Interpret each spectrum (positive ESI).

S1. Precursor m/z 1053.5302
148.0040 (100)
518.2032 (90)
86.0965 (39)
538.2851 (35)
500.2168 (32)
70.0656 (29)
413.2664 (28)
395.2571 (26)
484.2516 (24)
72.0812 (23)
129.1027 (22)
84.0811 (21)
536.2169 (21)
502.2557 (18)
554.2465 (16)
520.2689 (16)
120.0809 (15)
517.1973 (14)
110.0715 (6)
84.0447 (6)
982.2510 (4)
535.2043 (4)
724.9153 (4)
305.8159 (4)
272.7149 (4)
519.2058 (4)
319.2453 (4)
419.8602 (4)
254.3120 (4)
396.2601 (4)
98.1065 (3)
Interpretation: By mass alone: 120.0809 C8H10N+, 110.0715 C5H8N3+, 86.0965 C5H12N+, 84.0811 C5H10N+, 84.0447 C4H6NO+, 72.0812 C4H10N+, 70.0656 C4H8N+. Commonly read as 120.0809 (phenylalanine immonium), 86.0965 (leucine or isoleucine immonium), 84.0811 (lysine or pipecolate immonium), though other structures fit. Retention time: 278 s.

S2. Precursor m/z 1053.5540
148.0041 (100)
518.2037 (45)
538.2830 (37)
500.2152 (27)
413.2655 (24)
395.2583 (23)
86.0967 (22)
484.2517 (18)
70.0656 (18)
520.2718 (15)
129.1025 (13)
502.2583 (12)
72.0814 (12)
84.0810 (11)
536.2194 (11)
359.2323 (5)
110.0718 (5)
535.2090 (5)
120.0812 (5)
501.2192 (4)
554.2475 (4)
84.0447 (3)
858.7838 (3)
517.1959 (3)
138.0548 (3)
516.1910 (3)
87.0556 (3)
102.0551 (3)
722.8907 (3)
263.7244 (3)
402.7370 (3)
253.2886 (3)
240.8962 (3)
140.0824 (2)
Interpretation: By mass alone: 86.0967 C5H12N+, 84.0810 C5H10N+, 72.0814 C4H10N+, 70.0656 C4H8N+. Commonly read as 86.0967 (leucine or isoleucine immonium), 70.0656 (proline immonium), though other structures fit. Retention time: 276 s.

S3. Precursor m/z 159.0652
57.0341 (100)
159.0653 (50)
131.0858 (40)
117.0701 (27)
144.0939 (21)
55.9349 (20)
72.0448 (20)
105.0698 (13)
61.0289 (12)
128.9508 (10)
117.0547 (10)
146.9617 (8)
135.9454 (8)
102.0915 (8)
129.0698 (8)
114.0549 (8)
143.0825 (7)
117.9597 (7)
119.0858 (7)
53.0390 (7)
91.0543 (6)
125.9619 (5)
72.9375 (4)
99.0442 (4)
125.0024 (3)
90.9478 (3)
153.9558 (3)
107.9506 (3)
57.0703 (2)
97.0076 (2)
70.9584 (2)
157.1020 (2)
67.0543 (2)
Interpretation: Composition C7H11O4+; not identified further. May be an in-source fragment. Retention time: 267 s.

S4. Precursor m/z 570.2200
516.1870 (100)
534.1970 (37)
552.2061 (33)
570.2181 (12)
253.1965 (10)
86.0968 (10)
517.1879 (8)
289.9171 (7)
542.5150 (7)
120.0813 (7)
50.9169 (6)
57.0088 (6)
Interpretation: By mass alone: 120.0813 C8H10N+, 86.0968 C5H12N+. Retention time: 278 s.

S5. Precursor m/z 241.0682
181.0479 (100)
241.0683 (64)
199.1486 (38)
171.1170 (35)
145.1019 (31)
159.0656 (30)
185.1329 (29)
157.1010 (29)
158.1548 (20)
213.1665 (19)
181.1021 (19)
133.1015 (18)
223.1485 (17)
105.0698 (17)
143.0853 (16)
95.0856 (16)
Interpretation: [M+Na]+ of C9H14O6; best candidate, uncertain: triacetin, CC(=O)OCC(COC(C)=O)OC(C)=O. Retention time: 270 s.

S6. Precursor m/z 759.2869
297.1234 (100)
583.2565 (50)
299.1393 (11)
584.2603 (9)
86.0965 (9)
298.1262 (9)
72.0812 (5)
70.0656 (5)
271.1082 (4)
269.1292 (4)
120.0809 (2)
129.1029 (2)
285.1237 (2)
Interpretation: Likely formula C39H42N4O12 ([M+H]+, ion C39H43N4O12+). Class: Tetrapyrroles and derivatives. A better scan would help confirm this. Estimated probability 0.81. Retention time: 268 s.
Assigned peaks: 70.0656: C4H8N+; 72.0812: C4H10N+; 86.0965: C5H12N+; 271.1082: C15H15N2O3+; 297.1234: C17H17N2O3+; 299.1393: C17H19N2O3+; 583.2565: C33H35N4O6+

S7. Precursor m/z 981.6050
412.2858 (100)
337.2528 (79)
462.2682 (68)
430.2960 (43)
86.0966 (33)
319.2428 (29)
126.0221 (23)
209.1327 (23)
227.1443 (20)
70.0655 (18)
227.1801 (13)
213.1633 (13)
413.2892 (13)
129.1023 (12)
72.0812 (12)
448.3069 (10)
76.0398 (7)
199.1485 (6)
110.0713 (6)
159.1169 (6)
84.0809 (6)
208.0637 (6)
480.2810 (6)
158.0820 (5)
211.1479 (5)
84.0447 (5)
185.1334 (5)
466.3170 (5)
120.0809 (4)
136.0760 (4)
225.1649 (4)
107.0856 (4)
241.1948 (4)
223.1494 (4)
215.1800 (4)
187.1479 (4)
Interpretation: By mass alone: 159.1169 C12H15+, 158.0820 C7H12NO3+, 110.0713 C5H8N3+, 86.0966 C5H12N+, 84.0809 C5H10N+, 84.0447 C4H6NO+, 76.0398 C2H6NO2+, 72.0812 C4H10N+, 70.0655 C4H8N+. Commonly read as 86.0966 (leucine or isoleucine immonium), 70.0655 (proline immonium), though other structures fit. Retention time: 267 s.

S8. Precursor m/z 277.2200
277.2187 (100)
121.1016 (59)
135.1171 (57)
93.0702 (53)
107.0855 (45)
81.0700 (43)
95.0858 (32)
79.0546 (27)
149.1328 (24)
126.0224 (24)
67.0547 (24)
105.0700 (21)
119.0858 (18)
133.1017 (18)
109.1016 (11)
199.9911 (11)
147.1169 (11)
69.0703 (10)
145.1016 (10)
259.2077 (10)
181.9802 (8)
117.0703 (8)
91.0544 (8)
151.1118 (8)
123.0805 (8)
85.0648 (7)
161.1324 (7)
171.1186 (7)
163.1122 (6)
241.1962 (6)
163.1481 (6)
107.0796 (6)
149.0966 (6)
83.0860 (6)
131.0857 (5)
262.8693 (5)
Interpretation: By mass alone: 69.0703 C5H9+, 67.0547 C5H7+. Candidate ion formulas, none certain: C15H33O2S+ (score 0.24, explains 85%). Retention time: 270 s.

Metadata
Organism or sample type: Mus musculus
MS platform: Q Exactive
Method: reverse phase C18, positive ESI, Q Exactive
Extract: methanol-water (1:1)
Material: jejunum
Study: ABX 3D Mouse Plates 1-16
MassIVE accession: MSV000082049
